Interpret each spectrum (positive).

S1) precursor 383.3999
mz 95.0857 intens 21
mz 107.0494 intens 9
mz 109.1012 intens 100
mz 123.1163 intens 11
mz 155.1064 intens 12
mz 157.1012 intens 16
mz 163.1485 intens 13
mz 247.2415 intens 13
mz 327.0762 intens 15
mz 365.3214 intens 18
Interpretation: Low-mass fragments fit 163.1485 C12H19+, 157.1012 C12H13+, 123.1163 C9H15+, 109.1012 C8H13+, 107.0494 C7H7O+, 95.0857 C7H11+. Candidate ion formulas, none certain: C24H51N2O+ (68% of fragment height). RT = 34.6 min

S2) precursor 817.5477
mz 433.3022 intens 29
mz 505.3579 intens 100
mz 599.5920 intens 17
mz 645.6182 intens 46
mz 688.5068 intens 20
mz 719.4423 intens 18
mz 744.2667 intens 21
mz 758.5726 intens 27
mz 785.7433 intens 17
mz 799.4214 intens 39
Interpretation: Mass differences fit C5H7NO3 to 688.5068. RT = 36.5 min

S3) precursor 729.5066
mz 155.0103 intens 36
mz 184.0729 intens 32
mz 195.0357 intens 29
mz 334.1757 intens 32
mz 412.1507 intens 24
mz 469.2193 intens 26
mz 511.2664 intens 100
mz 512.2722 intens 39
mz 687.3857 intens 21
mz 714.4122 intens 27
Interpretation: Unknown. RT = 36.7 min

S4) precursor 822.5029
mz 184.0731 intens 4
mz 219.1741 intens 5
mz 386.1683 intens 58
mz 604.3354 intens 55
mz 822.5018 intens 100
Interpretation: Tentative composition C48H69N3NaO7+. RT = 35.3 min.
Candidates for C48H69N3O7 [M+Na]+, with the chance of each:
  6% CC(C)(C)c1cc(Cn2c(=O)n(Cc3cc(C(C)(C)C)c(O)c(C(C)(C)C)c3)c(=O)n(Cc3cc(C(C)(C)C)c(O)c(C(C)(C)CO)c3)c2=O)cc(C(C)(C)C)c1O (in silico)
  5% CC(C)(C)c1cc(Cn2c(=O)n(Cc3cc(C(C)(C)C)c(O)c(C(C)(C)C)c3)c(=O)n(Cc3cc(C(C)(C)C)c(O)c(C(C)(C)C)c3O)c2=O)cc(C(C)(C)C)c1O (in silico)
  4% CC(C)(C)c1cc(Cn2c(=O)n(Cc3cc(C(C)(C)C)c(O)c(C(C)(C)C)c3)c(=O)n(C(O)c3cc(C(C)(C)C)c(O)c(C(C)(C)C)c3)c2=O)cc(C(C)(C)C)c1O (in silico)
  85% something else
Peak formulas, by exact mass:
  822.5018: C48H69N3NaO7+ (precursor)
  386.1683: C18H25N3NaO5+
  219.1741: C15H23O+
  184.0731: C10H11NNaO+

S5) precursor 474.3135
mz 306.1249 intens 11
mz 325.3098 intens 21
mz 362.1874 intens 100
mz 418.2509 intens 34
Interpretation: Mass differences fit C4H8 to 418.2509. Candidate ion formulas, none certain: C28H45NO3P+ (90% of fragment height). RT = 27.6 min

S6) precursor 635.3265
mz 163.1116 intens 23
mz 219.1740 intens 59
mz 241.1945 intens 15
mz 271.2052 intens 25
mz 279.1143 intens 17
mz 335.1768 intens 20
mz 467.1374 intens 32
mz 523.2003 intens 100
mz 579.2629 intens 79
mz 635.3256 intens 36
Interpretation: Mass differences fit C4H8 to 579.2629. Low-mass fragments fit 163.1116 C11H15O+. RT = 26.7 min

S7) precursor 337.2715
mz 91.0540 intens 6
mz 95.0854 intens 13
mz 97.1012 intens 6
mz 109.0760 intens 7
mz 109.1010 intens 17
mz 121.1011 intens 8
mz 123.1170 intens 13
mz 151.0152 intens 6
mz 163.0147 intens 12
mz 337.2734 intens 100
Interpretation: Low-mass fragments fit 123.1170 C9H15+, 121.1011 C9H13+, 109.1010 C8H13+, 109.0760 C6H9N2+, 97.1012 C7H13+, 95.0854 C7H11+, 91.0540 C7H7+. RT = 26.4 min

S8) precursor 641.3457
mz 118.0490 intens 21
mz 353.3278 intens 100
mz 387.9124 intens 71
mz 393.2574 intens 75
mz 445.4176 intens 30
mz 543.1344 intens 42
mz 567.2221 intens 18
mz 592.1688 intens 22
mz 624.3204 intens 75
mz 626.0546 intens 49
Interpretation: Mass differences fit NH3 to 624.3204. Candidate ion formulas, none certain: C41H45N4O3+ (40% of fragment height); C39H46N4NaO3+ (45% of fragment height). RT = 33.3 min

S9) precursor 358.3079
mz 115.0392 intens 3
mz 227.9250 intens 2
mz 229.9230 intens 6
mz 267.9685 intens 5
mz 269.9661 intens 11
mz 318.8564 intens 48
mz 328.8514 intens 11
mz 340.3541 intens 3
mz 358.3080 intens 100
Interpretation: Tentative composition C22H41NNaO+. Another ion of the same compound would help confirm this. RT = 29.5 min

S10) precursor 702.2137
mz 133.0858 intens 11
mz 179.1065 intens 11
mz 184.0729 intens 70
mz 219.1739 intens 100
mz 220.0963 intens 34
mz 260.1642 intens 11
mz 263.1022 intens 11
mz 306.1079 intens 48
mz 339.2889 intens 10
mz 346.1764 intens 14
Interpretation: Candidate ion formulas, none certain: C35H40BrF3N3O4+ (87% of fragment height); C32H36N3O15+ (77% of fragment height). If right, neutral C35H39BrF3N3O4, [M+H]+. If C35H40BrF3N3O4+: assigned ions: 306.1079 C20H14F2N+, 263.1022 C13H15N2O4+, 260.1642 C16H22NO2+, 220.0963 C12H14NO3+, 219.1739 C15H23O+, 184.0729 C4H11FN3O4+, 179.1065 C11H15O2+. RT = 34.8 min

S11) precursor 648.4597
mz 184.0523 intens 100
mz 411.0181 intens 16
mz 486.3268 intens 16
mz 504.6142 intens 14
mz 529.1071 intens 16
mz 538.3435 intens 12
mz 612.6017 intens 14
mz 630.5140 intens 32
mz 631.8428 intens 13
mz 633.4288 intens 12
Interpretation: Tentative composition C34H67NO8P+. RT = 30.7 min

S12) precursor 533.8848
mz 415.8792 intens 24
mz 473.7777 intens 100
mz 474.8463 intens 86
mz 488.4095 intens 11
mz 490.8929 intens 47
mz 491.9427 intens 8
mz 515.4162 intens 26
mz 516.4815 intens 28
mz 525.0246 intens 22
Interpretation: Reads as inorganic or metal-containing ion. RT = 36.9 min

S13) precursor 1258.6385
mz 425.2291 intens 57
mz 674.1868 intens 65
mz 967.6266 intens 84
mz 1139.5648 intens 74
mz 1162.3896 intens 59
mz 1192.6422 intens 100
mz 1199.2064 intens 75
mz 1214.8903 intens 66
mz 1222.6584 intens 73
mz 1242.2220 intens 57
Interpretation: Mass differences fit HCl to 1222.6584. RT = 36.0 min

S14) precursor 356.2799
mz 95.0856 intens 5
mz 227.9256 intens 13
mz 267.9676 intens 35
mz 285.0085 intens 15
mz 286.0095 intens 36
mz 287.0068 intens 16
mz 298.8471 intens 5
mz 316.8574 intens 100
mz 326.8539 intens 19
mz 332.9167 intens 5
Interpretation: Tentative composition C20H38NO4+. This spectrum alone may not be enough to confirm it. Much of the strong signal is not assigned to this ion. RT = 27.3 min

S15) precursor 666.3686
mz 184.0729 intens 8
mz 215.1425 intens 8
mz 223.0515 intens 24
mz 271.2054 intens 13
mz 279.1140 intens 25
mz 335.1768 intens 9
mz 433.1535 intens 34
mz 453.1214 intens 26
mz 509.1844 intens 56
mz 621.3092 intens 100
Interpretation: Mass differences fit C2H7N to 621.3092. Candidate ion formulas, none certain: C35H58NO7P2+ (100% of fragment height). RT = 34.2 min

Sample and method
Sample origin: Homo sapiens
Instrument: LTQ Orbitrap Velos
Preparation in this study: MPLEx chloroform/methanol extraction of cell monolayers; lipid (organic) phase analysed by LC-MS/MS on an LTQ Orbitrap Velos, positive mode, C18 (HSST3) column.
This injection: time: 48 h; material: cultured lung cells, lipid extract; treatment: mock infection; extract: MPLEx chloroform/methanol, organic phase (lipids); strain: Calu-3; method: lipidomics LC-MS/MS, positive mode, C18 column, LTQ Orbitrap Velos
Title: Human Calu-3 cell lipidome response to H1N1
Tags: omics, lipidomics, H7N9
